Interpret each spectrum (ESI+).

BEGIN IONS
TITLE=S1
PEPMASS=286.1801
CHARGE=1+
96.0803 13 C6H10N+
203.1069 1
226.1070 1
254.1761 1
258.1118 1
268.0995 1
286.1795 100 C18H24NO2+ precursor
END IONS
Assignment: Ion formula probably C18H24NO2+. This scan alone may not settle the call. Estimated probability 0.72. Eluted at 4.3 min.

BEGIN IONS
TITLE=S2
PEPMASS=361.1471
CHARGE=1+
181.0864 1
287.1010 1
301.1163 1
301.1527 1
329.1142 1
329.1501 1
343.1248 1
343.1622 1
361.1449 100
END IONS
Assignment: Ion formula probably C14H26NaO9+. Another ion of the same compound would help confirm this. Eluted at 4.3 min.

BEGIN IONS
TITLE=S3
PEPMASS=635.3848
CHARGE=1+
63.0297 3
85.8977 4
87.0435 18 C4H7O2+
89.0593 100 C4H9O2+ from *CCOCCO
107.0699 6 C4H11O3+ from *OCCOCCO
109.9314 4
121.0372 3
131.0701 6 C6H11O3+
133.0011 3
133.0854 77 C6H13O3+ from *CCOCCOCCO
177.1120 12 C8H17O4+ from *CCOCCOCCOCCO
184.0723 4
193.1043 3
306.0962 4
307.1648 3
308.0983 3
354.8063 4
406.2888 3
416.1810 4
454.3575 4
527.0015 6
575.1923 3
END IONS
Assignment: Likely HO-PEG14-OH, OCCOCCOCCOCCOCCOCCOCCOCCOCCOCCOCCOCCOCCOCCO (C28H58O15, [M+H]+). Class: Organooxygen compounds. Estimated probability 0.81. Eluted at 4.3 min.
Chance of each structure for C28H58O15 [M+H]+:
  81% HO-PEG14-OH, OCCOCCOCCOCCOCCOCCOCCOCCOCCOCCOCCOCCOCCOCCO
  19% not listed

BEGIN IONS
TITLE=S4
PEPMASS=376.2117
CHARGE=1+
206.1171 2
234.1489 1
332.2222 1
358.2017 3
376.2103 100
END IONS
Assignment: C21H30NO5+; most likely C21H29NO5 as [M+H]+. No structure assigned. Eluted at 4.4 min.

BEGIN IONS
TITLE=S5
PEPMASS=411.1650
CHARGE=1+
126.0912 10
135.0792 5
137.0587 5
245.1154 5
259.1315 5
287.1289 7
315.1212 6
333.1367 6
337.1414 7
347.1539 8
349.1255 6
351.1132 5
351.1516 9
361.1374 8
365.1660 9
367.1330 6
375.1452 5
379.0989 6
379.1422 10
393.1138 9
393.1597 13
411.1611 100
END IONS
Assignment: Ion formula probably C20H27O9+. Eluted at 4.4 min.

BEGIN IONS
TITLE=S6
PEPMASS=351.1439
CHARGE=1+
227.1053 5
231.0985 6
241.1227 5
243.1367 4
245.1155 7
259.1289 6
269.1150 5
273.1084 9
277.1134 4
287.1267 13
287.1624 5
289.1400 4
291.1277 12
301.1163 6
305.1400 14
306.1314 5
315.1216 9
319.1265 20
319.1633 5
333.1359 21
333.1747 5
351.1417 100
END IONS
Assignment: The ion is C18H23O7+. This scan alone may not settle the call. Eluted at 4.4 min.

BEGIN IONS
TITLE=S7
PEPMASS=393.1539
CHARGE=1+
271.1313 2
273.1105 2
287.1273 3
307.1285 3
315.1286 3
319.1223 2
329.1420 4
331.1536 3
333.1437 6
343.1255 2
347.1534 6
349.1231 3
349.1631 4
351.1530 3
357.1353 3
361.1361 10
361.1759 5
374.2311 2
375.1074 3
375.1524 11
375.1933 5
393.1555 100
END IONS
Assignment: Mass differences fit CO2 to 349.1631. Eluted at 4.4 min.

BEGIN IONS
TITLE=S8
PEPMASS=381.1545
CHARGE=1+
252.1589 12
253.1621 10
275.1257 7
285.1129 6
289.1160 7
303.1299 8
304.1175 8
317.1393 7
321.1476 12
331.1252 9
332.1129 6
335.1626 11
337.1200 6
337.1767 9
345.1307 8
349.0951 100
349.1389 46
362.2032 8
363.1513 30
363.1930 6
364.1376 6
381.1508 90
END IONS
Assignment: The ion is C19H25O8+. This scan alone may not settle the call. Eluted at 4.4 min.

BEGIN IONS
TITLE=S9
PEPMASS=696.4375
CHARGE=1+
87.0436 13 C4H7O2+
89.0593 100 C4H9O2+ from *CCOCCO
107.0697 6 C4H11O3+ from *OCCOCCO
131.0698 6 C6H11O3+
133.0855 92 C6H13O3+ from *CCOCCOCCO
134.0885 3
175.0957 4 C8H15O4+
177.1116 19 C8H17O4+ from *CCOCCOCCOCCO
268.1535 5 C14H22NO4+
302.1972 4
END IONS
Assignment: Likely HO-PEG15-OH, OCCOCCOCCOCCOCCOCCOCCOCCOCCOCCOCCOCCOCCOCCOCCO (C30H62O16, [M+NH4]+). Class: Organooxygen compounds. Estimated probability 0.89. Eluted at 4.4 min.
Chance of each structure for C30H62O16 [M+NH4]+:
  89% HO-PEG15-OH, OCCOCCOCCOCCOCCOCCOCCOCCOCCOCCOCCOCCOCCOCCOCCO
  11% not listed

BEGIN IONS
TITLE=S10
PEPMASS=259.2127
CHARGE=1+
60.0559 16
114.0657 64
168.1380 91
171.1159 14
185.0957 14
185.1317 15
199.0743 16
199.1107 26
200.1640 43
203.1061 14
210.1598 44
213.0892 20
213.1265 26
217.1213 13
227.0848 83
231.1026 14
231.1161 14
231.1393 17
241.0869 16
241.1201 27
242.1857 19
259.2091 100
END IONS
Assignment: The ion is C12H27N4O2+. This scan alone may not settle the call. Eluted at 4.4 min.

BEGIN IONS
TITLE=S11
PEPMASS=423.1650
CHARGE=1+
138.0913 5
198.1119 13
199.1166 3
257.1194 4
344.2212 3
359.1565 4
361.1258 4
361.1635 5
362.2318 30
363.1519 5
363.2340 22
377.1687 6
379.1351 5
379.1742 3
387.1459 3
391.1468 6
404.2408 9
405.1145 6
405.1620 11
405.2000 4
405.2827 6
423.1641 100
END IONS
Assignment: The ion is C21H27O9+. This scan alone may not settle the call. Eluted at 4.5 min.

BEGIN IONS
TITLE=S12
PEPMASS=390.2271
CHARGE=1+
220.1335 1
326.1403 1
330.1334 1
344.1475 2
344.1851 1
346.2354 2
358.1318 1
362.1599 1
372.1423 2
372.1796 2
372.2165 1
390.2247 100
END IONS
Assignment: Ion formula probably C22H32NO5+. This scan alone may not settle the call. Eluted at 4.5 min.

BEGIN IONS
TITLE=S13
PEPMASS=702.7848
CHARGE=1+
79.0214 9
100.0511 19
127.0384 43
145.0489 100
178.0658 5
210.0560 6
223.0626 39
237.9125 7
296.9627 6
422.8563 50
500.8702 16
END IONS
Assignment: By mass alone: 145.0489 C6H9O4+, 127.0384 C6H7O3+. Eluted at 4.6 min.

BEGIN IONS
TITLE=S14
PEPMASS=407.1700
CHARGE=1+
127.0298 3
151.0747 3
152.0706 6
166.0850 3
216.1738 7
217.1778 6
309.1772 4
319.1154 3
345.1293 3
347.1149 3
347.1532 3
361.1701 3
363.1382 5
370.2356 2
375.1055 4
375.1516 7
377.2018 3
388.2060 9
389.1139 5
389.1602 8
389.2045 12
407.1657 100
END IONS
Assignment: By mass alone: 151.0747 C9H11O2+. Eluted at 4.6 min.

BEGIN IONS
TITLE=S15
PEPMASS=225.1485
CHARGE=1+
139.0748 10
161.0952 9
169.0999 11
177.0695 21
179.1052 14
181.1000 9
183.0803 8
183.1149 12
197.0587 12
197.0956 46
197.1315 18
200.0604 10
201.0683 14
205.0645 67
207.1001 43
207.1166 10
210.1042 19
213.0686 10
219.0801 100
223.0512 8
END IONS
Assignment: The ion is C13H21O3+. This scan alone may not settle the call. Eluted at 4.6 min.

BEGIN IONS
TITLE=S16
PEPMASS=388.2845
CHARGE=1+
326.2832 1 C23H36N+ (CH2O3 lost)
370.2714 1 C24H36NO2+ (H2O lost)
388.2848 100 C24H38NO3+ precursor
END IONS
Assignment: The ion is C24H38NO3+. This scan alone may not settle the call. Estimated probability 0.96. Eluted at 4.6 min.

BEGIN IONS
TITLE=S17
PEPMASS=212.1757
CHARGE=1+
138.0911 1
140.0612 2
152.0702 1
152.1063 2 C9H14NO+ (C2H8N2 lost)
152.1427 8 C10H18N+ (CH4N2O lost)
166.1219 8 C10H16NO+ (CH6N2 lost)
168.0566 4
170.1534 45 C10H20NO+ (CH2N2 lost)
180.1012 3
184.0740 1
184.0960 2
184.1117 2
187.0539 2
192.0564 17
194.1171 2
197.0960 3
200.0622 4
209.0378 4
212.1751 100 C11H22N3O+ precursor
END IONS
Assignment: Ion formula probably C11H22N3O+. Estimated probability 0.63. Eluted at 4.7 min.

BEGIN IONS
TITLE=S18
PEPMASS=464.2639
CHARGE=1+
87.0438 2
112.0757 1
119.0844 1
156.1018 2
180.1016 1
184.0738 3
207.7982 1
208.0974 1
231.0833 5
234.1483 48 C14H20NO2+
254.1620 4
262.2169 4
263.2201 1
264.1612 2
284.1649 1
292.1518 1
303.7962 2
338.1801 1
358.1852 37 C17H28NO7+
446.1800 3
446.2486 4
464.2638 100 C25H38NO7+ precursor
END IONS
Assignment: Ion formula probably C25H38NO7+. Estimated probability 0.54. Eluted at 4.7 min.

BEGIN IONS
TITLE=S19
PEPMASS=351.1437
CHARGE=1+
189.0899 4 C12H13O2+
213.0913 4
227.1066 6 C15H15O2+
229.1214 4 C15H17O2+
231.1001 7 C14H15O3+
241.1208 5 C16H17O2+
243.1367 4 C16H19O2+
245.1154 8 C15H17O3+
259.0927 4
259.1313 9 C16H19O3+ (C2H4O4 lost)
269.1163 4 C17H17O3+ (CH6O4 lost)
273.1097 9
287.1265 14 C17H19O4+ (CH2O2 + H2O lost)
287.1575 7
291.1241 9
305.1370 15 C17H21O5+ (CH2O2 lost)
315.1273 7
315.1528 7
319.1250 14
333.1319 19 C18H21O6+ (H2O lost)
333.1689 8
351.1405 100 C18H23O7+ precursor
END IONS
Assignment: C18H23O7+; most likely C18H22O7 as [M+H]+. No structure assigned. Estimated probability 0.89. Eluted at 4.7 min.

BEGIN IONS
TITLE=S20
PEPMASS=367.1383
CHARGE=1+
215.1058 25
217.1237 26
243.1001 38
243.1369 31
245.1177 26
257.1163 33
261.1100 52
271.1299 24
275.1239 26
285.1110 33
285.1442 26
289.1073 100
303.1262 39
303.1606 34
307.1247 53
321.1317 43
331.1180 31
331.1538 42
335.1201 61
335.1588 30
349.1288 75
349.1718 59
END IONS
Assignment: Mass differences fit CH2O2 to 321.1317. Eluted at 4.7 min.

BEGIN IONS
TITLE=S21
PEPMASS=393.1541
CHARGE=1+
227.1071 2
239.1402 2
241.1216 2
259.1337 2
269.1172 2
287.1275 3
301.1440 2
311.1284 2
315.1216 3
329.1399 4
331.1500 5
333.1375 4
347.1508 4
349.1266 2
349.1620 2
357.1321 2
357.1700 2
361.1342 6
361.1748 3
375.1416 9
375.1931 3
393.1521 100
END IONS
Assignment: Ion formula probably C20H25O8+. This scan alone may not settle the call. Eluted at 4.8 min.

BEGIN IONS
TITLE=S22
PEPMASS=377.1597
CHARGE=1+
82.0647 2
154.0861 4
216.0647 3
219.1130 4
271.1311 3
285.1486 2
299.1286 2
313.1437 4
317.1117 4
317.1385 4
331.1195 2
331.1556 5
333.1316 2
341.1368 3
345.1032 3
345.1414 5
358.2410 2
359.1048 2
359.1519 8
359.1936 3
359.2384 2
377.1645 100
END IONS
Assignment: Mass differences fit 2 H2O to 341.1368, C2H4O2 to 317.1385, CH2O2 + H2O to 313.1437. By mass alone: 154.0861 C8H12NO2+, 82.0647 C5H8N+. Eluted at 4.8 min.

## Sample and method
Source given for the study: environmental samples
Instrument: LTQ Orbitrap Elite
Preparation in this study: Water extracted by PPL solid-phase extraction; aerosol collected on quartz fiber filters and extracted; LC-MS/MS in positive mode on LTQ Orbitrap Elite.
Sample metadata: setting: pier ocean water; latitude and longitude as deposited: 32.58 N, 117.14 W; extract: PPL solid-phase extraction; method: LC-MS/MS positive mode, LTQ Orbitrap Elite; material: seawater or river water; site: Imperial Beach
Dataset: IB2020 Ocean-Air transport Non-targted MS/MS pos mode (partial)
